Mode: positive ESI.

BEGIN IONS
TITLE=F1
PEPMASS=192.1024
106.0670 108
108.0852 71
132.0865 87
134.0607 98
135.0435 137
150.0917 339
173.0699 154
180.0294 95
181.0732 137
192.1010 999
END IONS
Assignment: Composition C11H14NO2+; not identified further. This scan alone may not settle the call. Eluted at 144 s.

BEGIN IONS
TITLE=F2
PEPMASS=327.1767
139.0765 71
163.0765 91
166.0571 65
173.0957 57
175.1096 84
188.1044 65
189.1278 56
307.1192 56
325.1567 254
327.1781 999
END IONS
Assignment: Best ion formula, uncertain: C16H24N4NaO2+. This scan alone may not settle the call. Eluted at 159 s.

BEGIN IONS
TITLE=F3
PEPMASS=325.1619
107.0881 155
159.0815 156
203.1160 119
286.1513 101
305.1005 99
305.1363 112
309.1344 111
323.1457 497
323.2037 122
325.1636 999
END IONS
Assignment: Best ion formula, uncertain: C15H26NaO6+. This scan alone may not settle the call. Eluted at 164 s.

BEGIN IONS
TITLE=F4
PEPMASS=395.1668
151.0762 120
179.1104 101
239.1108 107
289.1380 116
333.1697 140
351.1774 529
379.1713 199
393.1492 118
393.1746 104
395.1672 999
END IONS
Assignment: Mass differences fit CO2 to 351.1774. Eluted at 173 s.

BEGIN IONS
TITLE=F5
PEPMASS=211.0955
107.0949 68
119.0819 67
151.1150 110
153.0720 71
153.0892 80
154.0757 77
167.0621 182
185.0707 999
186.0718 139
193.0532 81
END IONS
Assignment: Best ion formula, uncertain: C11H15O4+. This scan alone may not settle the call. Some main peaks are unassigned, so the spectrum may be mixed. Eluted at 173 s.

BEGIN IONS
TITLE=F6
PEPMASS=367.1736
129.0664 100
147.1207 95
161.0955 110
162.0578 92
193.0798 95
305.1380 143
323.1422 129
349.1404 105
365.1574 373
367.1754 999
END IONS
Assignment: Not annotated. Eluted at 180 s.

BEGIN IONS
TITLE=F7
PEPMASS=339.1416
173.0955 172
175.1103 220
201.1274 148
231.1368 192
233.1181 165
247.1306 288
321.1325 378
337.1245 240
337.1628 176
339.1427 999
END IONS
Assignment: Best ion formula, uncertain: C15H24NaO7+. This scan alone may not settle the call. Eluted at 181 s.

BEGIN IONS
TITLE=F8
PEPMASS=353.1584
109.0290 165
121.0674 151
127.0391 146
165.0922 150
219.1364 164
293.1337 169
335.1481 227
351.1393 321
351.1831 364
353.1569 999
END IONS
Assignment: Best ion formula, uncertain: C16H26NaO7+. This scan alone may not settle the call. Eluted at 184 s.

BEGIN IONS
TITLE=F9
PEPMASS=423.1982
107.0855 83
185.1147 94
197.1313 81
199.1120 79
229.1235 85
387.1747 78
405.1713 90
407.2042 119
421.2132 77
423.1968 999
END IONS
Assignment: Best ion formula, uncertain: C20H32NaO8+. This scan alone may not settle the call. Eluted at 190 s.

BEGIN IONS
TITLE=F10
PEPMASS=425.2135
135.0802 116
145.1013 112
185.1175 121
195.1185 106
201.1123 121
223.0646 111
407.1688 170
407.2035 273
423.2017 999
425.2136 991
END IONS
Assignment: Mass differences fit H2O to 407.2035. Small ions: 145.1013 C11H13+. Eluted at 191 s.

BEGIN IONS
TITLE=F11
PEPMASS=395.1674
133.0633 59
149.0927 43 C8H14NaO+
211.1105 48 C15H15O+
333.1411 50
335.1460 48 C16H24NaO6+ (C2H4O2 lost)
351.1770 164 C17H28NaO6+ (CO2 lost)
377.1579 87 C18H26NaO7+ (H2O lost)
393.1500 63
393.1870 102
395.1682 999 precursor
END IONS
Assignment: Best ion formula, uncertain: C18H28NaO8+. Estimated probability 0.58. Eluted at 193 s.

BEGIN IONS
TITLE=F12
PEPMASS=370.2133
109.0653 117 C7H9O+
117.0692 442 C9H9+
120.0802 999 C8H10N+
145.1006 200 C11H13+
152.1071 492 C9H14NO+
162.0912 147 C10H12NO+
190.0851 126 C11H12NO2+
191.1173 443 C11H15N2O+
335.1767 114 C21H23N2O2+ (H2O + NH3 lost)
368.1806 142
END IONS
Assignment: Likely formula C21H27N3O3 ([M+H]+, ion C21H28N3O3+). This scan alone may not settle the call. Estimated probability 0.76. Eluted at 196 s.

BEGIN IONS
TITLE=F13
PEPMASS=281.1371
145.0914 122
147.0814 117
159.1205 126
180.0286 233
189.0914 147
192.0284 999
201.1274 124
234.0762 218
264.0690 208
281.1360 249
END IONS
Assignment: Best ion formula, uncertain: C15H21O5+. This scan alone may not settle the call. Some main peaks are unassigned, so the spectrum may be mixed. Eluted at 201 s.

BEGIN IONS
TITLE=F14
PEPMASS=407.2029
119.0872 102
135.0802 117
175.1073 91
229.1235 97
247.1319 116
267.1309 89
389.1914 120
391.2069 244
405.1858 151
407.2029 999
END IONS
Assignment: Best ion formula, uncertain: C20H32NaO7+. Eluted at 206 s.

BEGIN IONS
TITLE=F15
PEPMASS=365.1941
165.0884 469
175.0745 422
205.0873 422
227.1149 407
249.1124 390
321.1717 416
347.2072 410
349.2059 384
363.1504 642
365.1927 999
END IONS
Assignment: Best ion formula, uncertain: C20H29O6+. This scan alone may not settle the call. Eluted at 213 s.

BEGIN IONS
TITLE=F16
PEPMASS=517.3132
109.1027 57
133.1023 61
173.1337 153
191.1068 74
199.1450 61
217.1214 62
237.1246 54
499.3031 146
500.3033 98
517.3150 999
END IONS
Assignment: Composition C30H45O7+; not identified further. This scan alone may not settle the call. Eluted at 218 s.

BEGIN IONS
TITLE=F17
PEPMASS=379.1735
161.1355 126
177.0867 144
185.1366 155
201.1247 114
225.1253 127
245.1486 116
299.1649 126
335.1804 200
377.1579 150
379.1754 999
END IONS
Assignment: Best ion formula, uncertain: C20H27O7+. This scan alone may not settle the call. Eluted at 218 s.

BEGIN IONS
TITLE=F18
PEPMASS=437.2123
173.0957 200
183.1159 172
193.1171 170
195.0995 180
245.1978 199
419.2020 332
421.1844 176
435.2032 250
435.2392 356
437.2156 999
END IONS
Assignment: Best ion formula, uncertain: C21H34NaO8+. This scan alone may not settle the call. Eluted at 219 s.

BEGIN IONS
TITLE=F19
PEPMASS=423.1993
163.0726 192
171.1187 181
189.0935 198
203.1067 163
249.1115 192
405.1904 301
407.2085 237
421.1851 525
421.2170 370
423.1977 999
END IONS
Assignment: Mass differences fit H2O to 405.1904. Eluted at 221 s.

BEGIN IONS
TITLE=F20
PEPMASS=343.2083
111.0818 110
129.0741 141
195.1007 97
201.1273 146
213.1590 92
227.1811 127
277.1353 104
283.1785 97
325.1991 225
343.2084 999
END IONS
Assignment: Best ion formula, uncertain: C16H32NaO6+. This scan alone may not settle the call. Eluted at 221 s.

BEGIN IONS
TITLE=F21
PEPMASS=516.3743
133.1014 35
171.1489 706 C9H19N2O+
172.1528 58
199.1442 999 C10H19N2O2+
200.1484 143
201.1605 277 C10H21N2O2+
253.1917 41 C14H25N2O2+
298.2114 197 C15H28N3O3+
299.2129 33
300.2280 70 C15H30N3O3+
END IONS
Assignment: Best ion formula, uncertain: C25H50N5O6+. This ion alone may not settle the call. Estimated probability 0.74. Eluted at 225 s.

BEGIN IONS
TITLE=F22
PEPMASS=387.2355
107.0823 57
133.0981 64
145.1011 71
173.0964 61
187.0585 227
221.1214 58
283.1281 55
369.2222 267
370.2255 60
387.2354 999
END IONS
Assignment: Small ions: 145.1011 C11H13+. Eluted at 229 s.

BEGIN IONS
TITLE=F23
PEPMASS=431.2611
137.0943 90 C7H14NaO+
145.1021 91
173.1312 100
187.1113 64 C13H15O+
211.1107 64 C15H15O+
231.0844 225 C8H16NaO6+
395.2424 110
413.2498 739 C20H38NaO7+ (H2O lost)
414.2511 133
431.2615 999 precursor
END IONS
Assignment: Likely formula C20H40O8 ([M+Na]+, ion C20H40NaO8+). This scan alone may not settle the call. Estimated probability 0.91. Eluted at 232 s.

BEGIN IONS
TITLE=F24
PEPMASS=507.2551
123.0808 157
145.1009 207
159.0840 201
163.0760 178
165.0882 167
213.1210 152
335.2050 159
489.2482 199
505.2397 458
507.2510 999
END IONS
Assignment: Small ions: 145.1009 C11H13+, 123.0808 C8H11O+. Eluted at 232 s.

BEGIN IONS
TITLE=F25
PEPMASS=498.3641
171.1490 802 C9H19N2O+
172.1518 66
199.1439 999 C10H19N2O2+
200.1473 89
201.1601 175 C10H21N2O2+
253.1911 30
298.2110 83 C15H28N3O3+
END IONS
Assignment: Likely formula C25H47N5O5 ([M+H]+, ion C25H48N5O5+). Class: Carboxylic acids and derivatives. Estimated probability 0.80. Eluted at 234 s.
Structure candidates for C25H47N5O5 [M+H]+, most likely first: 0.12 CC(C)C(C=O)NC(=O)C(NC(=O)C(NC(=O)C(NC(=O)C(N)C(C)C)C(C)C)C(C)C)C(C)C (in silico); 0.88 not listed

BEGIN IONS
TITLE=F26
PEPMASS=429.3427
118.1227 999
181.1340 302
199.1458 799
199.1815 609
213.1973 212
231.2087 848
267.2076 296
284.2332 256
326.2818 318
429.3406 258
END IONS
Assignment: Small ions: 118.1227 C6H16NO+. Eluted at 235 s.

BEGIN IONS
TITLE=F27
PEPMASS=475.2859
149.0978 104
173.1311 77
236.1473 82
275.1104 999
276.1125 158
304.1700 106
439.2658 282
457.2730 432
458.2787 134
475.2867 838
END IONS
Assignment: Mass differences fit 2 H2O to 439.2658. Eluted at 236 s.

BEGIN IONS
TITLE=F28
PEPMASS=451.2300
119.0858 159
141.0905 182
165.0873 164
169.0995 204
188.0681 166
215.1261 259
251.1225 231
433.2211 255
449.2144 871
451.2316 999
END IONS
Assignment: Best ion formula, uncertain: C24H35O8+. This scan alone may not settle the call. Eluted at 238 s.

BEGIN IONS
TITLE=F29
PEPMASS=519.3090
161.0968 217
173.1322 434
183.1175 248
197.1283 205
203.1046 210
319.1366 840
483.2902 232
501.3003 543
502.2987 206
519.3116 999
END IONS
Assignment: Best ion formula, uncertain: C33H43O5+. Eluted at 238 s.

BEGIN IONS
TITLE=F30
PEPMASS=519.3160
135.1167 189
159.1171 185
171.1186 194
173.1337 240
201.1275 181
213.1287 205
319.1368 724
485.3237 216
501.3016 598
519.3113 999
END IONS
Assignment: Small ions: 159.1171 C12H15+, 135.1167 C10H15+. Eluted at 240 s.

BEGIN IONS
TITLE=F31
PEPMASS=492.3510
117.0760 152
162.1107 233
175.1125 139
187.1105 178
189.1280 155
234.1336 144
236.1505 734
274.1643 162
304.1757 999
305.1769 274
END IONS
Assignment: Best ion formula, uncertain: C25H50NO8+. This scan alone may not settle the call. Eluted at 243 s.

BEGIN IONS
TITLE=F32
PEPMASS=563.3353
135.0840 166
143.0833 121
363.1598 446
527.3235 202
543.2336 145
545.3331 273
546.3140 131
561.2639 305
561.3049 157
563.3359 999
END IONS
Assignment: No confident match or formula. Eluted at 243 s.

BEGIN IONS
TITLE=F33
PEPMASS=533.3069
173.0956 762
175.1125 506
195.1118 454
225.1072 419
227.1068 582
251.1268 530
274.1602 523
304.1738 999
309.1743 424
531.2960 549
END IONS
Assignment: Best ion formula, uncertain: C28H46NaO8+. This scan alone may not settle the call. Eluted at 247 s.

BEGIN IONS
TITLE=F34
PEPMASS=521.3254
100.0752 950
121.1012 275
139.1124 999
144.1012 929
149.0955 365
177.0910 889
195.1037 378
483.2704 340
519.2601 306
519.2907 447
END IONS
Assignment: Small ions: 139.1124 C9H15O+, 121.1012 C9H13+. Eluted at 249 s.

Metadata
Organism: Atta texana
Instrument: maXis
Extract: dichloromethane-methanol (2:1)
Setting: trash location TM
Material: ant trash material
Method: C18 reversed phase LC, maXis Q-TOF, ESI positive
Data set: 3D Atta texana fungus garden deconstruction - raw data
